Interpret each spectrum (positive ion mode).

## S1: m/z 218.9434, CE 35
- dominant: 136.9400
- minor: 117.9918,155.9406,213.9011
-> Likely inorganic or metal-containing ion. (p = 0.65). RT = 597 s

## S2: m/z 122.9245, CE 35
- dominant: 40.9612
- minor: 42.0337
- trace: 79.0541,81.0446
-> Likely inorganic or metal-containing ion. (p = 0.80). RT = 594 s

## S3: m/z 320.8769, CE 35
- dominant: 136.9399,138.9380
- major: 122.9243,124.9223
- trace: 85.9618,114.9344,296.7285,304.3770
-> Likely inorganic or metal-containing ion. (p = 0.80). RT = 593 s

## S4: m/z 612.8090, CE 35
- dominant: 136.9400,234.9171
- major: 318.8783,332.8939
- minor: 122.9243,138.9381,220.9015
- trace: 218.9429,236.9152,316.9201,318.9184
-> Likely inorganic or metal-containing ion. (p = 0.80). RT = 595 s

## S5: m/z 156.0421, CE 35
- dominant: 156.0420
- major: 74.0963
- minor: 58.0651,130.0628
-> The ion is C5H11KNO2+. This ion alone may not settle the call. RT = 596 s

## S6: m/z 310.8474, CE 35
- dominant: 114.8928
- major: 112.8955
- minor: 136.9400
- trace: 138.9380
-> Likely inorganic or metal-containing ion. (p = 0.80). RT = 593 s

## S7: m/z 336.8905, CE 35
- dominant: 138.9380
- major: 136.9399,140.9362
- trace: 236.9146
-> Likely inorganic or metal-containing ion. (p = 0.80). RT = 592 s

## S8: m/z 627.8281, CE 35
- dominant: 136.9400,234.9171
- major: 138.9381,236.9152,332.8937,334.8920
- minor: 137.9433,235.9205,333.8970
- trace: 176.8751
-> Likely inorganic or metal-containing ion. (p = 0.80). RT = 593 s

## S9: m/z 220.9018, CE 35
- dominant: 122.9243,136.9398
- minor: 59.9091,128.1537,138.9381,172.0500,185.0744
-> Probably not a sample metabolite as such: salt cluster ion, CH4O6PK2+. (p = 0.95). RT = 592 s

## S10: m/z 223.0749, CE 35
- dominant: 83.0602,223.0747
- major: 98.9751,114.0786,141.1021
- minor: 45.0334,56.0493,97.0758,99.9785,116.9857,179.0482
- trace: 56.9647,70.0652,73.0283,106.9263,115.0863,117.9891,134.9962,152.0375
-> Best ion formula, uncertain: C7H15N2O4S+. (p = 0.65). RT = 598 s.
Candidates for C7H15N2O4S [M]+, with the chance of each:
  O=S(=O)(O)CC[N+]1=CN(CCO)CC1 (in silico) (0.17)
  not listed (0.83)
Peak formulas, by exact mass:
  45.0334 = C2H5O+ (C5H10N2O3S lost)
  56.0493 = C3H6N+ (C4H9NO4S lost)
  83.0602 = C4H7N2+ (C3H8O4S lost)
  97.0758 = C5H9N2+ (C2H6O4S lost)
  98.9751 = H3O4S+ (C7H12N2 lost)
  141.1021 = C7H13N2O+ (H2O3S lost)
  179.0482 = C5H11N2O3S+ (C2H4O lost)
  223.0747 = precursor

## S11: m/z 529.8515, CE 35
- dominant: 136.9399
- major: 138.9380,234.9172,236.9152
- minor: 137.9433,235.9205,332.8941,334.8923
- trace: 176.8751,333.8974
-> Likely inorganic or metal-containing ion. (p = 0.80). RT = 592 s

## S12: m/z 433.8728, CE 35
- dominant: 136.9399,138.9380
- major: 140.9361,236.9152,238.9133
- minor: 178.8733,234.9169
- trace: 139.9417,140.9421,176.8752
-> Likely inorganic or metal-containing ion. (p = 0.80). RT = 593 s

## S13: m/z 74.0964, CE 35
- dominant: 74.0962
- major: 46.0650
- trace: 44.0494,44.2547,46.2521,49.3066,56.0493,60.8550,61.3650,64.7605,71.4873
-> The ion is C4H12N+. Class: Organonitrogen compounds. Possibly formed in the source. (p = 1.00). RT = 599 s.
Peak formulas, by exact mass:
  44.0494 = C2H6N+ (C2H6 lost)
  46.0650 = C2H8N+ (C2H4 lost)
  74.0962 = precursor

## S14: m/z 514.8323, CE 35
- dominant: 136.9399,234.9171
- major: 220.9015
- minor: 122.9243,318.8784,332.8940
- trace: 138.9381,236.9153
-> Likely inorganic or metal-containing ion. (p = 0.80). RT = 593 s

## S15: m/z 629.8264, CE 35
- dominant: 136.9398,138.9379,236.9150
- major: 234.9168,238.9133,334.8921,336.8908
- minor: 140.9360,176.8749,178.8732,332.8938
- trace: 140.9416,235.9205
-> Likely inorganic or metal-containing ion. (p = 0.80). RT = 593 s

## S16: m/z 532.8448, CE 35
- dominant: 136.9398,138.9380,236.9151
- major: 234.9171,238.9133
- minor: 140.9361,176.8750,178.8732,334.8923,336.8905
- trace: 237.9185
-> Likely inorganic or metal-containing ion. (p = 0.80). RT = 593 s

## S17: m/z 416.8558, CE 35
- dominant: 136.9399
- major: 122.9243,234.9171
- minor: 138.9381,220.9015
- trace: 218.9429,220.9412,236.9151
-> Likely inorganic or metal-containing ion. (p = 0.80). RT = 594 s

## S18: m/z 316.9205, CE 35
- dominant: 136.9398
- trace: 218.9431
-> Likely inorganic or metal-containing ion. (p = 0.65). RT = 592 s

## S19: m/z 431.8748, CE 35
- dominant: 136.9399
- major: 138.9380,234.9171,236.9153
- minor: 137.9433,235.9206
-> Likely inorganic or metal-containing ion. (p = 0.80). RT = 592 s

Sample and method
Source: Homo sapiens
Acquired on: Thermo Orbitrap Fusion Lumos Tribrid
Sample metadata: health: leukemia, short-term responder to CD19 CAR T therapy; treatment: rapamycin (mTOR inhibitor); material: CAR-T cells; method: HILIC positive mode; outcome: Short term responders
Dataset: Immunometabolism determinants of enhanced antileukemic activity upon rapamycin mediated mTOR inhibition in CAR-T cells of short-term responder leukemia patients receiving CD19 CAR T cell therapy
